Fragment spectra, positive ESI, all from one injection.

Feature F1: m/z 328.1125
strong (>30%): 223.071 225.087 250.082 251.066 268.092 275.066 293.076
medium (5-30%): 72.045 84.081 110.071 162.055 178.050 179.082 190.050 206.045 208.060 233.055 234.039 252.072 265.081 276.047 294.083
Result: Reads as metal adduct ion. Confidence 0.56. It comes off at 20 s.

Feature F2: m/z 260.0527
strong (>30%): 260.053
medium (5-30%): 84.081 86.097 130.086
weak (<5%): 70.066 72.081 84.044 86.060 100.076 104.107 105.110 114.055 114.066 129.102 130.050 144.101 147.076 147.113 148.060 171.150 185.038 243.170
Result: [M+K]+ of C8H15NO6; probably N-acetylglucosamine, CC(=O)NC1C(O)OC(CO)C(O)C1O or a near isomer. This ion alone may not settle the call. Confidence 0.71. It comes off at 17 s.
Peak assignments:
70.066 = C4H8N+
72.081 = C4H10N+
84.044 = C4H6NO+
84.081 = C5H10N+
86.060 = C4H8NO+
86.097 = C5H12N+
100.076 = C5H10NO+
104.107 = C5H14NO+
114.055 = C5H8NO2+
130.050 = C5H8NO3+
130.086 = C6H12NO2+
148.060 = C5H10NO4+
260.053 = precursor

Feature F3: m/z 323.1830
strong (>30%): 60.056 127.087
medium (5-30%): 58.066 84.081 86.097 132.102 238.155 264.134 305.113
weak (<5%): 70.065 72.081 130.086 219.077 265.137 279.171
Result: Tentative composition C14H23N6O3+. Confidence 0.58. It comes off at 24 s.
Peak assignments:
58.066 = C3H8N+
84.081 = C5H10N+
86.097 = C5H12N+
127.087 = C6H11N2O+
132.102 = C6H14NO2+
238.155 = C12H20N3O2+
264.134 = C13H18N3O3+

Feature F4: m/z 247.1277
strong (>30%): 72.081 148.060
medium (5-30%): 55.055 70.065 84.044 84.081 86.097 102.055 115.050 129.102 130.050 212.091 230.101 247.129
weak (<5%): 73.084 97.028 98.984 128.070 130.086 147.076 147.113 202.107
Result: C10H19N2O5+; most likely C10H18N2O5 as [M+H]+. No structure assigned. A better scan would help confirm this. Confidence 0.74. It comes off at 20 s.
Peak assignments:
55.055 = C4H7+
70.065 = C4H8N+
72.081 = C4H10N+
84.044 = C4H6NO+
84.081 = C5H10N+
86.097 = C5H12N+
102.055 = C4H8NO2+
115.050 = C4H7N2O2+
128.070 = C6H10NO2+
129.102 = C6H13N2O+
130.050 = C5H8NO3+
130.086 = C6H12NO2+
147.076 = C5H11N2O3+
147.113 = C6H15N2O2+
148.060 = C5H10NO4+
202.107 = C9H16NO4+
212.091 = C10H14NO4+
230.101 = C10H16NO5+
247.129 = precursor

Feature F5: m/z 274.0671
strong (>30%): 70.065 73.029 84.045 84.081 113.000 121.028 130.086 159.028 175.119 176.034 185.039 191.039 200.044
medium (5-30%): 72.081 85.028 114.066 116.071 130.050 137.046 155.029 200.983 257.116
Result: Fragments with one fitting formula: 130.050 C5H8NO3+, 116.071 C5H10NO2+, 85.028 C4H5O2+, 84.081 C5H10N+, 84.045 C4H6NO+, 73.029 C3H5O2+, 72.081 C4H10N+, 70.065 C4H8N+. It comes off at 18 s.

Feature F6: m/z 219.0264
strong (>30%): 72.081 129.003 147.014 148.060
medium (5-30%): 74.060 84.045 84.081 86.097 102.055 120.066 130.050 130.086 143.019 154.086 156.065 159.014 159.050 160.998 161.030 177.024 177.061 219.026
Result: Fragments with one fitting formula: 130.050 C5H8NO3+, 102.055 C4H8NO2+, 84.045 C4H6NO+, 74.060 C3H8NO+. It comes off at 16 s.

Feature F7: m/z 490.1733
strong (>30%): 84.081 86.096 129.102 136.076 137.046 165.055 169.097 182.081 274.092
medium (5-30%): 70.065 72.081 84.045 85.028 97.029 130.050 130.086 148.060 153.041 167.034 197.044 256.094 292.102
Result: Fragments with one fitting formula: 169.097 C8H13N2O2+, 130.086 C6H12NO2+, 130.050 C5H8NO3+, 97.029 C5H5O2+, 86.096 C5H12N+, 85.028 C4H5O2+, 84.081 C5H10N+, 84.045 C4H6NO+, 72.081 C4H10N+, 70.065 C4H8N+. It comes off at 21 s.

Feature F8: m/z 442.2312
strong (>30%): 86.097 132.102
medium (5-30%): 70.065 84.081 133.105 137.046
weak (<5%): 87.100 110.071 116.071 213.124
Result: Fragments with one fitting formula: 86.097 C5H12N+, 84.081 C5H10N+, 70.065 C4H8N+. It comes off at 25 s.

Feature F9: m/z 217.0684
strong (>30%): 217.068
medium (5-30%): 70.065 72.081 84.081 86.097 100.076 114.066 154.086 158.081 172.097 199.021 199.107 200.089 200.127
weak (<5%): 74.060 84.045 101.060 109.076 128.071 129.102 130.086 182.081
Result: Fragments with one fitting formula: 114.066 C4H8N3O+, 109.076 C6H9N2+, 101.060 C5H9O2+, 84.045 C4H6NO+, 74.060 C3H8NO+, 70.065 C4H8N+. It comes off at 18 s.

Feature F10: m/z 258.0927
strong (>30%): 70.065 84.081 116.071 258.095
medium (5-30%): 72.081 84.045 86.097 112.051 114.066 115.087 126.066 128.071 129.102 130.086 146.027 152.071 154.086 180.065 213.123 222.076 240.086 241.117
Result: Fragments with one fitting formula: 154.086 C8H12NO2+, 152.071 C8H10NO2+, 116.071 C5H10NO2+, 115.087 C5H11N2O+, 86.097 C5H12N+, 84.081 C5H10N+, 84.045 C4H6NO+, 72.081 C4H10N+, 70.065 C4H8N+. It comes off at 23 s.

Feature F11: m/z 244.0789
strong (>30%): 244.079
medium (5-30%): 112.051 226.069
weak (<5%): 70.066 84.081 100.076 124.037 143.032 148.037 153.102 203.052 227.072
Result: Tentatively N-acetylglucosamine, CC(=O)NC1C(O)OC(CO)C(O)C1O or a related isomer (C8H15NO6, [M+Na]+). Likely class: Organooxygen compounds. Confidence 0.55. It comes off at 18 s.
Candidates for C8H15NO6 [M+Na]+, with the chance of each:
N-acetylglucosamine, CC(=O)NC1C(O)OC(CO)C(O)C1O 0.36
N-Acetyl-D-Mannosamine, CC(=O)NC(C=O)C(O)C(O)C(O)CO 0.12
other 0.52
Peak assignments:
70.066 = C4H8N+
84.081 = C5H10N+
100.076 = C5H10NO+
124.037 = C4H7NNaO2+
143.032 = C4H8NaO4+
203.052 = C6H12NaO6+
226.069 = C8H13NNaO5+
244.079 = precursor

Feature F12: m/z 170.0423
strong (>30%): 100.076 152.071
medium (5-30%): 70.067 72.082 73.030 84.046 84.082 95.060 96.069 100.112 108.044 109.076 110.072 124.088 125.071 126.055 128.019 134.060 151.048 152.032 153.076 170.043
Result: Composition C5H9NNaO4+; not identified further. Some main peaks are unassigned, so the spectrum may be mixed. It comes off at 17 s.

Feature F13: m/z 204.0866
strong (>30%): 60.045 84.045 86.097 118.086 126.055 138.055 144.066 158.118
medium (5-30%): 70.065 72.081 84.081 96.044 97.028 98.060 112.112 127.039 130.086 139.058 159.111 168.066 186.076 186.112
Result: Composition C8H14NO5+; not identified further. A better scan would help confirm this. Confidence 0.98. It comes off at 23 s.
Peak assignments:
60.045 = C2H6NO+
70.065 = C4H8N+
72.081 = C4H10N+
84.045 = C4H6NO+
84.081 = C5H10N+
86.097 = C5H12N+
96.044 = C5H6NO+
97.028 = C5H5O2+
98.060 = C5H8NO+
118.086 = C5H12NO2+
126.055 = C6H8NO2+
127.039 = C6H7O3+
130.086 = C6H12NO2+
138.055 = C7H8NO2+
144.066 = C6H10NO3+
168.066 = C8H10NO3+
186.076 = C8H12NO4+

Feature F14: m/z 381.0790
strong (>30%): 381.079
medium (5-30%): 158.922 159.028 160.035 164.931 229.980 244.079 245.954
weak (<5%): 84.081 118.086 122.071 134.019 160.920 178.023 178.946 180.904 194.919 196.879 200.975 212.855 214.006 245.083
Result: Fragments with one fitting formula: 118.086 C5H12NO2+, 84.081 C5H10N+. It comes off at 17 s.

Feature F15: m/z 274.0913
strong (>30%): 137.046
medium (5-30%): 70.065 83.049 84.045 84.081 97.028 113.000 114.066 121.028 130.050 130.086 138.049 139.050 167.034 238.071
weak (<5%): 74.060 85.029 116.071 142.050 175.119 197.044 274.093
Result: Tentative composition C9H17NNaO7+. This ion alone may not settle the call. It comes off at 20 s.

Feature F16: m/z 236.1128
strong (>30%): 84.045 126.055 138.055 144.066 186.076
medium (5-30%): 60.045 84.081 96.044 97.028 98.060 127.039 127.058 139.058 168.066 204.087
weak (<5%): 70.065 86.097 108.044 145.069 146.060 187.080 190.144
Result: [M+H]+ of C9H17NO6; probably Methyl 2-acetamido-2-deoxy-glucopyranoside, COC1OC(CO)C(O)C(O)C1NC(C)=O or a near isomer. Confidence 0.84. It comes off at 22 s.
Candidates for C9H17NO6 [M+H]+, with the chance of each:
Methyl 2-acetamido-2-deoxy-glucopyranoside, COC1OC(CO)C(O)C(O)C1NC(C)=O 0.30
COC1OC(CO)C(O)C(NC(C)=O)C1O 0.04
COC1OC(C(O)CO)C(O)C1NC(C)=O 0.03
other 0.63
Peak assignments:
60.045 = C2H6NO+
84.045 = C4H6NO+
84.081 = C5H10N+
86.097 = C5H12N+
96.044 = C5H6NO+
97.028 = C5H5O2+
98.060 = C5H8NO+
108.044 = C6H6NO+
126.055 = C6H8NO2+
127.039 = C6H7O3+
138.055 = C7H8NO2+
144.066 = C6H10NO3+
168.066 = C8H10NO3+
186.076 = C8H12NO4+
204.087 = C8H14NO5+

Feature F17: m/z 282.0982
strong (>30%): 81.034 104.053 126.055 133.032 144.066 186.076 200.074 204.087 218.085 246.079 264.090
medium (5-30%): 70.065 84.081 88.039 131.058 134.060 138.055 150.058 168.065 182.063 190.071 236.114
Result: C10H20NO6S+; most likely C10H19NO6S as [M+H]+. No structure assigned. Confidence 0.82. It comes off at 22 s.
Candidates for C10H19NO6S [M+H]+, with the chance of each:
CSCCC(NCC(=O)C(O)C(O)CO)C(=O)O 0.11
other 0.89
Peak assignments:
70.065 = C4H8N+
81.034 = C5H5O+
84.081 = C5H10N+
88.039 = C3H6NO2+
104.053 = C4H10NS+
126.055 = C6H8NO2+
133.032 = C5H9O2S+
134.060 = C8H8NO+
138.055 = C7H8NO2+
144.066 = C6H10NO3+
150.058 = C5H12NO2S+
168.065 = C8H10NO3+
182.063 = C9H12NOS+
186.076 = C8H12NO4+
190.071 = C7H12NO5+
200.074 = C9H14NO2S+
204.087 = C8H14NO5+
218.085 = C9H16NO3S+
236.114 = C9H18NO6+
246.079 = C10H16NO4S+
264.090 = C10H18NO5S+

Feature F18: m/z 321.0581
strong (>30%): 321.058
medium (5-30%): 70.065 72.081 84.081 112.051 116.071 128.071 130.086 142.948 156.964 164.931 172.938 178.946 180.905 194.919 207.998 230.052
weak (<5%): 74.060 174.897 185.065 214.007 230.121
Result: Fragments with one fitting formula: 128.071 C6H10NO2+, 116.071 C5H10NO2+, 84.081 C5H10N+, 74.060 C3H8NO+, 72.081 C4H10N+, 70.065 C4H8N+. It comes off at 17 s.

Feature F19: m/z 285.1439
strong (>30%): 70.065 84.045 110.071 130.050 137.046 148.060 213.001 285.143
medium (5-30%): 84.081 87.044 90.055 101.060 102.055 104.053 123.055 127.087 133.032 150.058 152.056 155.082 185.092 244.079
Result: Tentative composition C13H21N2O5+. A better scan would help confirm this. Confidence 0.76. It comes off at 19 s.
Peak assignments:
70.065 = C4H8N+
84.045 = C4H6NO+
84.081 = C5H10N+
87.044 = C4H7O2+
90.055 = C3H8NO2+
101.060 = C5H9O2+
102.055 = C4H8NO2+
123.055 = C6H7N2O+
127.087 = C6H11N2O+
130.050 = C5H8NO3+
148.060 = C5H10NO4+
152.056 = C4H10NO5+
155.082 = C7H11N2O2+
185.092 = C8H13N2O3+
285.143 = precursor

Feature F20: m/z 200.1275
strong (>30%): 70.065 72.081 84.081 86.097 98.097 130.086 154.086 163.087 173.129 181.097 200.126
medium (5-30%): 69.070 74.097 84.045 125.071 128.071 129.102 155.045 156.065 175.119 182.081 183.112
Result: Mass differences fit C2H6O to 154.086. Fragments with one fitting formula: 98.097 C6H12N+, 86.097 C5H12N+, 84.081 C5H10N+, 84.045 C4H6NO+, 74.097 C4H12N+, 72.081 C4H10N+, 70.065 C4H8N+, 69.070 C5H9+. It comes off at 25 s.

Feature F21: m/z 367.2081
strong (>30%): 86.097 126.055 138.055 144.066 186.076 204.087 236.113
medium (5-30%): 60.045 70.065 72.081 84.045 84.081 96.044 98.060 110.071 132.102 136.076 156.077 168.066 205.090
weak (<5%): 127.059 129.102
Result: Ranked ion formulas (unconfirmed): C15H31N2O8+ (89% of fragment height). Fragments with one fitting formula: 144.066 C6H10NO3+, 136.076 C8H10NO+, 98.060 C5H8NO+, 96.044 C5H6NO+, 86.097 C5H12N+, 84.081 C5H10N+, 84.045 C4H6NO+, 72.081 C4H10N+, 70.065 C4H8N+, 60.045 C2H6NO+. It comes off at 24 s.

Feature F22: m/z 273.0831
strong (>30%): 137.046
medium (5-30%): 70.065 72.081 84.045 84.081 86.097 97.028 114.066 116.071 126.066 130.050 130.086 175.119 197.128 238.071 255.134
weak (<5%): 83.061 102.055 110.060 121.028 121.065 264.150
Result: Tentative composition C10H9N8O2+. A better scan would help confirm this. It comes off at 22 s.

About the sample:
Sample origin: Mus musculus
MS platform: Q Exactive
Study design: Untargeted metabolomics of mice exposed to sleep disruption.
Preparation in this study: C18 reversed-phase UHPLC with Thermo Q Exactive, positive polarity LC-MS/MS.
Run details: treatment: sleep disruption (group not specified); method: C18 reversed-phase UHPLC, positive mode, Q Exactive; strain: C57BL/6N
Dataset: ONR MouseStudy
